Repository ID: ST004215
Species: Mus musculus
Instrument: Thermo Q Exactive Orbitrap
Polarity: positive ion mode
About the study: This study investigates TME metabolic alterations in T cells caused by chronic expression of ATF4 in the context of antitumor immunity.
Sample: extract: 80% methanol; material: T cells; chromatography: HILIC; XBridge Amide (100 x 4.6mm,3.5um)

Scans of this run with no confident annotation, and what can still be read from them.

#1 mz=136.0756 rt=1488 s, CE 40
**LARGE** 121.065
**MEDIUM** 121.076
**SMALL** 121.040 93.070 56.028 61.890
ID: Best ion formula, uncertain: C8H10NO+. The spectrum may be mixed.

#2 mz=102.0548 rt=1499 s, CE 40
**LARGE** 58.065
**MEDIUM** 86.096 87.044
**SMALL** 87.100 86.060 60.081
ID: Ion C4H8NO2+, likely [M+H]+ of C4H7NO2; structure open. This scan alone may not settle the call. Estimated probability 0.83.
Ranked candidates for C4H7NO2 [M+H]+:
  ethanimidoyl acetate, CC(=N)OC(C)=O 0.11
  Diacetamide, CC(=O)NC(C)=O 0.03
  none of these 0.86
Fragment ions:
  58.065: C3H8N+ (loss of CO2)

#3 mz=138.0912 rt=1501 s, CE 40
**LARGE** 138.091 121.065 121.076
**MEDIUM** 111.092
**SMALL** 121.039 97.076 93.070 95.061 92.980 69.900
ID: Composition C8H12NO+; not identified further.

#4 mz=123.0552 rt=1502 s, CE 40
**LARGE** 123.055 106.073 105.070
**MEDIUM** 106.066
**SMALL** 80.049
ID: Best ion formula, uncertain: C6H7N2O+. The spectrum may be mixed.

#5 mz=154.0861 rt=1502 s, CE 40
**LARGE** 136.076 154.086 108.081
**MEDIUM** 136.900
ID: Ion C8H12NO2+, likely [M+H]+ of C8H11NO2; structure open. Estimated probability 0.80. The spectrum may be mixed.
Ranked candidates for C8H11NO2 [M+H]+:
  4-Deoxypyridoxine, Cc1ncc(CO)c(C)c1O 0.41
  none of these 0.59
Fragment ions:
  154.086: precursor
  136.076: C8H10NO+ (loss of H2O)
  108.081: C7H10N+ (loss of CH2O2)

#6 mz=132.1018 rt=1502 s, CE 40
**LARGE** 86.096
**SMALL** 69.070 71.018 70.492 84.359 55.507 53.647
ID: Ion C6H14NO2+, likely [M+H]+ of C6H13NO2; structure open. Estimated probability 0.78.
Ranked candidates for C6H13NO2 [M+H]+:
  Leucine, CC(C)CC(N)C(=O)O 0.36
  Isoleucine, CCC(C)C(N)C(=O)O 0.09
  Norleucine, CCCCC(N)C(=O)O 0.03
  none of these 0.52
Fragment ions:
  86.096: C5H12N+ (loss of CH2O2)

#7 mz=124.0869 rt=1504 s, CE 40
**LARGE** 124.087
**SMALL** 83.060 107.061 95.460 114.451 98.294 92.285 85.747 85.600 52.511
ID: Composition C6H10N3+; not identified further. This scan alone may not settle the call. Estimated probability 0.98.
Fragment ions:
  124.087: precursor
  107.061: C6H7N2+ (loss of NH3)
  83.060: C4H7N2+ (loss of C2H3N)

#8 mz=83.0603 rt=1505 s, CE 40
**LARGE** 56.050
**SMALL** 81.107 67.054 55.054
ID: Ion C4H7N2+, likely [M+H]+ of C4H6N2; structure open. This scan alone may not settle the call. Estimated probability 0.73.
Ranked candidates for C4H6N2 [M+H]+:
  Fomepizole, Cc1cn[nH]c1 0.31
  1-Methylimidazole, Cn1ccnc1 0.06
  2-Methylimidazole, Cc1ncc[nH]1 0.04
  none of these 0.59
Fragment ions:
  56.050: C3H6N+ (loss of HCN)

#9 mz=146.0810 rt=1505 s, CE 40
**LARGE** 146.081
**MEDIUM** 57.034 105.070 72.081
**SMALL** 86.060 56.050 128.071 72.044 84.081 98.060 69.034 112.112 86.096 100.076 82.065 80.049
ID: Ion C6H12NO3+, likely [M+H]+ of C6H11NO3; structure open. Estimated probability 0.84.
Fragment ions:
  146.081: precursor
  128.071: C6H10NO2+ (loss of H2O)
  100.076: C5H10NO+ (loss of CH2O2)
  98.060: C5H8NO+ (loss of CH4O2)
  86.060: C4H8NO+ (loss of C2H4O2)
  84.081: C5H10N+ (loss of CH2O3)
  82.065: C5H8N+ (loss of CH2O2 + H2O)
  80.049: C5H6N+ (loss of CH6O3)
  72.081: C4H10N+ (loss of C2H2O3)
  72.044: C3H6NO+ (loss of C3H6O2)
  69.034: C4H5O+ (loss of C2H7NO2)
  57.034: C3H5O+ (loss of C3H7NO2)
  56.050: C3H6N+ (loss of C3H6O3)

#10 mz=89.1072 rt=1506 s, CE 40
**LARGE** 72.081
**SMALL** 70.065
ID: Tentatively Putrescine, NCCCCN (C4H12N2, [M+H]+). Class: Organonitrogen compounds. Estimated probability 0.67. The spectrum may be mixed.
Ranked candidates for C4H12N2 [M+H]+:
  Putrescine, NCCCCN 0.67
  none of these 0.33
Fragment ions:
  72.081: C4H10N+ (loss of NH3)

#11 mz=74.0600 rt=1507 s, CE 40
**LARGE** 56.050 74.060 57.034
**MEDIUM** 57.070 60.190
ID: Ion C3H8NO+, likely [M+H]+ of C3H7NO; structure open. Estimated probability 0.91. The spectrum may be mixed.
Ranked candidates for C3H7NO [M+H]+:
  Aminoacetone, CC(=O)CN 0.32
  none of these 0.68
Fragment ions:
  74.060: precursor
  57.034: C3H5O+ (loss of NH3)
  56.050: C3H6N+ (loss of H2O)

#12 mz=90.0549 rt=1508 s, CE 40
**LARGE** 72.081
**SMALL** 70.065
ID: Composition C3H8NO2+; not identified further. Much of the strong signal is not assigned to this ion. The spectrum may be mixed.

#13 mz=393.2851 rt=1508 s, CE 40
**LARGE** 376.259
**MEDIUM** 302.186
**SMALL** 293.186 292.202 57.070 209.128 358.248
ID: Tentatively CC(C)(C)C(=O)Nc1cc(NC(=O)C(C)(C)C)cc(NC(=O)C(C)(C)C)c1 (C21H33N3O3, [M+NH4]+). Estimated probability 0.65.
Ranked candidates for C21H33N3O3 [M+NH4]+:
  CC(C)(C)C(=O)Nc1cc(NC(=O)C(C)(C)C)cc(NC(=O)C(C)(C)C)c1 0.65
  N-[3,5-bis(2-methylbutanoylamino)phenyl]-2-methylbutanamide, CCC(C)C(=O)Nc1cc(NC(=O)C(C)CC)cc(NC(=O)C(C)CC)c1 0.05
  none of these 0.30
Fragment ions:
  376.259: C21H34N3O3+ (loss of NH3)
  293.186: C16H25N2O3+
  292.202: C16H26N3O2+
  209.128: C11H17N2O2+
  57.070: C4H9+

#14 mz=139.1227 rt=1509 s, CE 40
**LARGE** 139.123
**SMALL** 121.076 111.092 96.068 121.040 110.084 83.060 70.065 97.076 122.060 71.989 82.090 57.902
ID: Ion C8H15N2+, likely [M+H]+ of C8H14N2; structure open. Estimated probability 0.80.
Ranked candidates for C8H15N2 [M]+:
  C4mim, CCCCn1cc[n+](C)c1 0.12
  1,3-diethyl-2-methylimidazol-1-ium, CCn1cc[n+](CC)c1C 0.09
  none of these 0.79
Fragment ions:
  139.123: precursor
  111.092: C6H11N2+ (loss of C2H4)
  97.076: C5H9N2+ (loss of C3H6)
  83.060: C4H7N2+ (loss of C4H8)
  70.065: C4H8N+ (loss of C4H7N)

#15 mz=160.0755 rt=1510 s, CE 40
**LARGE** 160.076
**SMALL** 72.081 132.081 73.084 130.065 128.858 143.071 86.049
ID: Composition C10H10NO+; not identified further.

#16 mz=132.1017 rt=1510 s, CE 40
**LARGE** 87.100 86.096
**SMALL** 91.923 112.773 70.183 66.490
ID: Ion C6H14NO2+, likely [M+H]+ of C6H13NO2; structure open. Much of the strong signal is not assigned to this ion.

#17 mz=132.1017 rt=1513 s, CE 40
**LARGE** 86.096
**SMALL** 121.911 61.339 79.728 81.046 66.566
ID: Ion C6H14NO2+, likely [M+H]+ of C6H13NO2; structure open. Class: Carboxylic acids and derivatives. Estimated probability 0.78.
Ranked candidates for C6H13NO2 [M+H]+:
  Isoleucine, CCC(C)C(N)C(=O)O 0.30
  Leucine, CC(C)CC(N)C(=O)O 0.04
  none of these 0.66
Fragment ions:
  86.096: C5H12N+ (loss of CH2O2)

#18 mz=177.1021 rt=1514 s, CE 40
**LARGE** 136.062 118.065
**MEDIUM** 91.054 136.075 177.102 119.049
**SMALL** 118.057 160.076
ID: Ion C10H13N2O+, likely [M+H]+ of C10H12N2O; structure open. Estimated probability 0.80.
Fragment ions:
  177.102: precursor
  160.076: C10H10NO+ (loss of NH3)
  136.075: C8H10NO+ (loss of C2H3N)
  119.049: C8H7O+ (loss of C2H6N2)
  118.065: C8H8N+ (loss of C2H5NO)
  91.054: C7H7+ (loss of C3H6N2O)

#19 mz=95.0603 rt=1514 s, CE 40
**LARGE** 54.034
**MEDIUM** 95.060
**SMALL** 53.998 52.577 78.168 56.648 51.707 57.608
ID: Composition C5H7N2+; not identified further. Estimated probability 1.00.
Fragment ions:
  95.060: precursor
  54.034: C3H4N+ (loss of C2H3N)

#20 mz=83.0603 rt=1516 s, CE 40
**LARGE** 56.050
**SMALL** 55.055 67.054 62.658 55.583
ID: Ion C4H7N2+, likely [M+H]+ of C4H6N2; structure open. This scan alone may not settle the call. Estimated probability 0.73.
Ranked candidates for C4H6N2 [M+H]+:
  Fomepizole, Cc1cn[nH]c1 0.34
  1-Methylimidazole, Cn1ccnc1 0.07
  none of these 0.59
Fragment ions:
  56.050: C3H6N+ (loss of HCN)

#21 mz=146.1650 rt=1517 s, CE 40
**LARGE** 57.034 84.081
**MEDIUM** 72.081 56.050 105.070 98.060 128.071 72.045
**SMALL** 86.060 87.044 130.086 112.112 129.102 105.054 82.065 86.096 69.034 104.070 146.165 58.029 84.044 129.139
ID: Composition C7H20N3+; not identified further. The spectrum may be mixed.

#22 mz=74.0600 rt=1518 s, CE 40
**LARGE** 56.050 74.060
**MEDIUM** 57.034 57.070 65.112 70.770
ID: Ion C3H8NO+, likely [M+H]+ of C3H7NO; structure open. Estimated probability 0.92. The spectrum may be mixed.
Ranked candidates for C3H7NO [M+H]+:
  Aminoacetone, CC(=O)CN 0.32
  none of these 0.68
Fragment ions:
  74.060: precursor
  57.034: C3H5O+ (loss of NH3)
  56.050: C3H6N+ (loss of H2O)
